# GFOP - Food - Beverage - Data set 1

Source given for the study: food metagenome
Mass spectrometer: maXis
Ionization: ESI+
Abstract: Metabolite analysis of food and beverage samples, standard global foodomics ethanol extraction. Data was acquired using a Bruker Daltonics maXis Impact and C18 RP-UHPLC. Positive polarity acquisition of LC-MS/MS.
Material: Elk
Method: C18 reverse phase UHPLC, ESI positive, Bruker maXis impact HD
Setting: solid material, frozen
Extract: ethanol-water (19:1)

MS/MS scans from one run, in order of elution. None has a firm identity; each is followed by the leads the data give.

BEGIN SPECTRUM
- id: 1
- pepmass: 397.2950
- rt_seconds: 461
71.088 (3.1)
85.102 (6.7) <C6H13+>
89.061 (17.7)
93.069 (7.6) <C7H9+>
103.057 (2.4)
105.045 (4.0)
117.070 (2.6)
119.083 (3.1)
121.065 (100.0) <C8H9O+>
122.070 (7.4)
133.085 (8.3)
135.079 (3.3)
135.117 (2.5)
147.081 (16.0) <C10H11O+>
149.097 (5.3) <C10H13O+>
150.068 (4.4)
165.091 (33.1) <C10H13O2+>
166.096 (3.6)
209.117 (8.2) <C12H17O3+>
247.206 (29.3) <C17H27O+>
248.207 (7.5)
271.156 (8.5)
272.156 (3.0)
291.230 (8.1)
END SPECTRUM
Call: Tentatively nonoxynol 4, CCCCCCCCCc1ccc(OCCOCCOCCOCCO)cc1 or a related isomer (C23H40O5, [M+H]+). Estimated probability 0.51.
Ranked candidates for C23H40O5 [M+H]+: CCCCCCC(C)(C)c1ccc(OCCOCCOCCOCCO)cc1: 0.25; nonoxynol 4, CCCCCCCCCc1ccc(OCCOCCOCCOCCO)cc1: 0.19; other: 0.56

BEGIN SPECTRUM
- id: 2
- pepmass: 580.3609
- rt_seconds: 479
71.050 (6.8) <C4H7O+>
99.046 (16.9)
155.012 (4.8)
173.080 (10.2)
215.130 (5.0)
341.308 (12.0)
395.314 (5.1)
439.342 (100.0) <C26H47O5+>
440.343 (38.7)
441.352 (7.7) <C26H50O3P+>
501.376 (16.9)
END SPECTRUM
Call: Tentative composition C28H55NO9P+. This scan alone may not settle the call. Estimated probability 0.89.

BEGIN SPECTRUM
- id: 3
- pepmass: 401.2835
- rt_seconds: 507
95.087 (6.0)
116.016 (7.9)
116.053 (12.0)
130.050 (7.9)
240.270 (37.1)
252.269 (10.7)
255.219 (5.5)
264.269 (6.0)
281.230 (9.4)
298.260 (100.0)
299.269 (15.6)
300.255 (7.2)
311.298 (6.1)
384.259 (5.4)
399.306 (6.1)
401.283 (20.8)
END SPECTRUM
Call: Likely formula C21H40N2O3S ([M+H]+, ion C21H41N2O3S+).

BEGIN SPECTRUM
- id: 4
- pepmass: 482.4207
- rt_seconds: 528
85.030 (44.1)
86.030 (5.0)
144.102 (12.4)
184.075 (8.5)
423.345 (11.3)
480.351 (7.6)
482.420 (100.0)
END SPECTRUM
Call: Composition C29H56NO4+; not identified further. This scan alone may not settle the call.

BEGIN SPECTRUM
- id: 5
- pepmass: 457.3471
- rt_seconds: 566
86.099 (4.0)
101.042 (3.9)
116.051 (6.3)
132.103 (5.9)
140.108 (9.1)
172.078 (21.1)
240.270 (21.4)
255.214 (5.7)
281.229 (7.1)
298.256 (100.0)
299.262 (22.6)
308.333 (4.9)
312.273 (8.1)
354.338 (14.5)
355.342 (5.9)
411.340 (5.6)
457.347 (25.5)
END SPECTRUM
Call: Likely formula C25H48N2O3S ([M+H]+, ion C25H49N2O3S+).

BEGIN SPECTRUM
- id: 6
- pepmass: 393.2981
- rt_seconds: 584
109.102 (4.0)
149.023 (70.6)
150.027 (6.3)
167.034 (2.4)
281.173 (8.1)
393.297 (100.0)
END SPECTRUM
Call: Likely formula C22H42O4 ([M+Na]+, ion C22H42NaO4+).

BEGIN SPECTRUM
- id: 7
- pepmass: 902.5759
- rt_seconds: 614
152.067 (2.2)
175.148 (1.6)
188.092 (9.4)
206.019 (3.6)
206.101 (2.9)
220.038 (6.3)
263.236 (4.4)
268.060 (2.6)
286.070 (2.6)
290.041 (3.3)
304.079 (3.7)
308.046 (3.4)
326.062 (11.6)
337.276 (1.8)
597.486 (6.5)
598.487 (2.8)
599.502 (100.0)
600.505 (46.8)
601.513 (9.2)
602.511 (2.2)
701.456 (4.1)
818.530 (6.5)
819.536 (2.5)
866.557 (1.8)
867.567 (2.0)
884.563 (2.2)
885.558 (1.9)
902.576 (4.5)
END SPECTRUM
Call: Composition C47H85NO13P+; not identified further.

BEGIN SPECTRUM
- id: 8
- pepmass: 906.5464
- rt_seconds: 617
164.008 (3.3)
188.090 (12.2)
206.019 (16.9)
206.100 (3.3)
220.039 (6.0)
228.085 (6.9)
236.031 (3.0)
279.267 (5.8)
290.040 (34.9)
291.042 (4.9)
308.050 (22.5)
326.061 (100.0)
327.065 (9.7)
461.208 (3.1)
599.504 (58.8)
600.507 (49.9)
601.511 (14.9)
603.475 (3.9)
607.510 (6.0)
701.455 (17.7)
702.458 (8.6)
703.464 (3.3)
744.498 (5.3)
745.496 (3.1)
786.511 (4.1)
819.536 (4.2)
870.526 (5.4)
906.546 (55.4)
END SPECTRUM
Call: Tentative composition C47H82NNaO12P+. This ion alone may not settle the call.

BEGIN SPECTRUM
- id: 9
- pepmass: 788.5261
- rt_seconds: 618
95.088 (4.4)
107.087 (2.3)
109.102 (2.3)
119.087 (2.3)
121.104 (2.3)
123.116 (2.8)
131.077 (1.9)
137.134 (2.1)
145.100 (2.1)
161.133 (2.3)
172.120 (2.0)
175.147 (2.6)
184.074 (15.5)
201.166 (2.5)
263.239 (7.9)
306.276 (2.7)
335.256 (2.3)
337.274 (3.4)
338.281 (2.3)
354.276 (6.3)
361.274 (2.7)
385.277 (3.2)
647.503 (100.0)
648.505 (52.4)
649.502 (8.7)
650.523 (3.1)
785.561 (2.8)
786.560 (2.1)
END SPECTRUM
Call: Composition C45H75NO8P+; not identified further.

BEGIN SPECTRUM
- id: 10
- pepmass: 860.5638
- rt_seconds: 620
93.070 (4.5) <C7H9+>
95.084 (4.3)
97.066 (4.8)
109.102 (8.3) <C8H13+>
121.102 (7.6) <C9H13+>
135.116 (6.2)
149.134 (4.8)
170.080 (8.1)
184.074 (4.0) <C5H15NO4P+>
188.092 (54.7) <C8H14NO4+>
189.092 (7.1) <C12H13O2+>
206.104 (13.0) <C8H16NO5+>
220.040 (4.1)
261.223 (5.8) <C18H29O+>
261.257 (5.9)
268.055 (3.6)
279.269 (53.5) <C19H35O+>
280.271 (11.8)
286.065 (4.8)
335.258 (27.2) <C21H35O3+>
336.259 (4.8)
536.280 (11.9)
557.494 (100.0) <C37H65O3+>
558.495 (50.2)
559.505 (7.7)
842.556 (4.9) <C45H81NO11P+ (H2O lost)>
843.557 (5.0)
860.570 (4.4) <precursor>
END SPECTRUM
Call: Tentative composition C45H83NO12P+. Estimated probability 0.66.
Ranked candidates for C45H82NO12P [M+H]+: CCC=CCC=CCC=CCCCCCCCC(=O)OC(COC=CCCCCCCCCCCCCCC)COP(=O)(O)OCCNCC1(O)OCC(O)C(O)C1O (in silico): 0.20; other: 0.80

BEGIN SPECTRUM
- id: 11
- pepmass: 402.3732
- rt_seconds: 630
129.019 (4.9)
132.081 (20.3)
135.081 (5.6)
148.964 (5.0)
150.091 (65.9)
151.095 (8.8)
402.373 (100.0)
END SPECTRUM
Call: Composition C27H48NO+; not identified further. This scan alone may not settle the call.

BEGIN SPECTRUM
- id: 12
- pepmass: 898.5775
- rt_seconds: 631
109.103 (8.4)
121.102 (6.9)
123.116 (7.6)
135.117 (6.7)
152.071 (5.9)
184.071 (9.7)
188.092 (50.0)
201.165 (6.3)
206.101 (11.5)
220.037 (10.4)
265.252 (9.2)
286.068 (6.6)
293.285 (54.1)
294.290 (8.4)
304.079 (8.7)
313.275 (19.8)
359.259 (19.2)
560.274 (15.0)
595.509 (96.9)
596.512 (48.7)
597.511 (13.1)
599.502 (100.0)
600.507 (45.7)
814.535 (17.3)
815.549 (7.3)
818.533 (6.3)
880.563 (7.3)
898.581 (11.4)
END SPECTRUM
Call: Low-mass fragments fit 152.071 C8H10NO2+, 135.117 C10H15+, 121.102 C9H13+.

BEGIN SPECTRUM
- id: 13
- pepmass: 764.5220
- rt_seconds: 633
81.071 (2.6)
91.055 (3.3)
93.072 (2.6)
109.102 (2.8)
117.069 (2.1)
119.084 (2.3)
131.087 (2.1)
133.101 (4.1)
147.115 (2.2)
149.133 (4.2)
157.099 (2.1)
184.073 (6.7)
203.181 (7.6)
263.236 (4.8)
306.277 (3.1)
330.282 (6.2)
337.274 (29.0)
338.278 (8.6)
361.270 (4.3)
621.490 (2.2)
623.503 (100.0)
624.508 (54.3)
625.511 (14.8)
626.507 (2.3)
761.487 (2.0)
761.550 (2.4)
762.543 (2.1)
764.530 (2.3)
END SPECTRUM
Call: Composition C43H75NO8P+; not identified further.

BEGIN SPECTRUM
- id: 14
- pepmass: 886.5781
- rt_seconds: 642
95.088 (6.2)
107.086 (6.4) <C8H11+>
121.102 (5.8) <C9H13+>
135.118 (5.5) <C10H15+>
170.079 (6.2)
188.092 (41.2) <C8H14NO4+>
203.178 (5.8)
206.104 (17.0)
220.036 (8.5)
252.266 (7.1)
264.269 (49.7) <C18H34N+>
265.273 (6.4)
279.268 (56.9) <C19H35O+>
280.275 (6.0)
282.277 (13.1)
286.066 (8.2)
361.277 (29.0) <C26H35N+•>
362.275 (8.1)
530.538 (11.2)
548.541 (34.6) <C36H70NO2+>
549.540 (12.8) <C40H69+>
562.297 (10.9)
583.509 (100.0) <C39H67O3+>
584.513 (52.6)
585.517 (6.2)
868.574 (7.9) <C47H83NO11P+ (H2O lost)>
872.642 (7.7)
886.580 (9.2) <precursor>
END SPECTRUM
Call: Tentatively CCCCCC=CCC=CCC=CCC=CCCCC(=O)OC(COC=CCCCCCCCCCCCCCC)COP(=O)(O)OCCNCC1(O)OCC(O)C(O)C1O or a related isomer (C47H84NO12P, [M+H]+). Likely class: Glycerophospholipids. Estimated probability 0.64.
Ranked candidates for C47H84NO12P [M+H]+: CCCCCC=CCC=CCC=CCC=CCCCC(=O)OC(COC=CCCCCCCCCCCCCCC)COP(=O)(O)OCCNCC1(O)OCC(O)C(O)C1O: 0.64; other: 0.36

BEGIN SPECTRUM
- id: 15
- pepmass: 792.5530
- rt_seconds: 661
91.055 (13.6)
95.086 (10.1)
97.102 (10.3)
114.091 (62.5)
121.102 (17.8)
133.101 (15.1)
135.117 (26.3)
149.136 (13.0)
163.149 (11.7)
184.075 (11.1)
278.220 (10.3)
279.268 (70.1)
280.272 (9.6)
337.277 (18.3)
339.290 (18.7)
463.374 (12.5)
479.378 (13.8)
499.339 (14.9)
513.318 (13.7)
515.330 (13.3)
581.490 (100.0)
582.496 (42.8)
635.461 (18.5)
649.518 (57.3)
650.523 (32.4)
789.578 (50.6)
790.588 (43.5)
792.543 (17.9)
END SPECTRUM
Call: Low-mass fragments fit 163.149 C12H19+, 135.117 C10H15+, 133.101 C10H13+, 95.086 C7H11+.
